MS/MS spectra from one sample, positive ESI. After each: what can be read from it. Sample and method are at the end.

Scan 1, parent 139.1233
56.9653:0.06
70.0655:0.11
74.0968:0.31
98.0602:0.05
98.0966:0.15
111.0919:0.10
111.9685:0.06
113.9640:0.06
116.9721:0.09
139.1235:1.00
Ion formula probably C8H15N2+. The call may need more than this one scan. Confidence 0.73. It comes off at 3.8 min.
Fragment ions: 70.0655 = C4H8N+ loss of C4H7N; 74.0968 = C4H12N+ loss of C4H3N; 98.0966 = C6H12N+ loss of C2H3N; 111.0919 = C6H11N2+ loss of C2H4; 139.1235 = C8H15N2+ (precursor)

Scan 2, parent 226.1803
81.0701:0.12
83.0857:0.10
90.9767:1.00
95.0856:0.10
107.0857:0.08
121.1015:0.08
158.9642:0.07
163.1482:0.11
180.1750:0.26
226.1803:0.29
Ion formula probably C13H24NO2+. Much of the strong signal is not assigned to this ion. It comes off at 3.8 min.

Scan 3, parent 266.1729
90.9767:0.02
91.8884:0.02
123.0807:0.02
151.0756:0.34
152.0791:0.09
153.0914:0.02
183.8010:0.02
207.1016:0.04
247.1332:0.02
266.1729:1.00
Composition C13H25NNaO3+; not identified further. This ion alone may not settle the call. It comes off at 3.8 min.

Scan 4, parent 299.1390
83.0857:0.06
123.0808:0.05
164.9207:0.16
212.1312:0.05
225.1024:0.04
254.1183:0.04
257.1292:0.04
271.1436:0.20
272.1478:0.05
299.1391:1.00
Likely formula C17H18N2O3 ([M+H]+, ion C17H19N2O3+). Confidence 0.80. It comes off at 3.8 min.
Fragment ions: 83.0857 = C6H11+; 123.0808 = C8H11O+; 212.1312 = C14H16N2+•; 225.1024 = C14H13N2O+ loss of C3H6O2; 254.1183 = C16H16NO2+ loss of CH3NO; 257.1292 = C15H17N2O2+ loss of C2H2O; 299.1391 = C17H19N2O3+ (precursor)

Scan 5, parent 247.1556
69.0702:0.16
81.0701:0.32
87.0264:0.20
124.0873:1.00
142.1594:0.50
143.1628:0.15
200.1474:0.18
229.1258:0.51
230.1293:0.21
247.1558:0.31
Composition C12H24NO2S+; not identified further. Class: Carboxylic acids and derivatives. What was isolated is the M+1 isotope of that ion. Confidence 0.96. It comes off at 3.8 min.

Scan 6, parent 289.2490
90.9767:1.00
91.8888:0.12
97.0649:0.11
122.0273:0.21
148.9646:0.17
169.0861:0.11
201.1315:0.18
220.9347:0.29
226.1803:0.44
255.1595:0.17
By mass alone: 97.0649 C6H9O+. It comes off at 3.8 min.

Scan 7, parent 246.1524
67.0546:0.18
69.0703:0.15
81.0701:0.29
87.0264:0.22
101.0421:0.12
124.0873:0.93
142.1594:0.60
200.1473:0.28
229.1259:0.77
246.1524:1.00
Composition C12H24NO2S+; not identified further. Confidence 0.99. It comes off at 3.8 min.
Fragment ions: 67.0546 = C5H7+; 69.0703 = C5H9+; 81.0701 = C6H9+; 87.0264 = C4H7S+; 101.0421 = C5H9S+; 142.1594 = C9H20N+; 200.1473 = C11H22NS+ loss of CH2O2; 229.1259 = C12H21O2S+ loss of NH3; 246.1524 = C12H24NO2S+ (precursor)

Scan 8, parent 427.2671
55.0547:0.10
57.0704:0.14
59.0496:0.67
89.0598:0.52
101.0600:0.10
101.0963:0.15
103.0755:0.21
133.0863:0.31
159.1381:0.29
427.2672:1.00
Likely formula C21H40O7 ([M+Na]+, ion C21H40NaO7+). This ion alone may not settle the call. Confidence 0.90. It comes off at 3.8 min.
Fragment ions: 55.0547 = C4H7+; 57.0704 = C4H9+; 59.0496 = C3H7O+; 89.0598 = C4H9O2+; 101.0600 = C5H9O2+; 101.0963 = C6H13O+; 103.0755 = C5H11O2+; 133.0863 = C6H13O3+; 159.1381 = C9H19O2+; 427.2672 = C21H40NaO7+ (precursor)

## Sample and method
Sample origin: Homo sapiens
Instrument: Q Exactive
Study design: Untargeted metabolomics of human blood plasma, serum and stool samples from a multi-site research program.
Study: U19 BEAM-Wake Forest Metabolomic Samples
Tags: Serum, Plasma, Fecal
Repository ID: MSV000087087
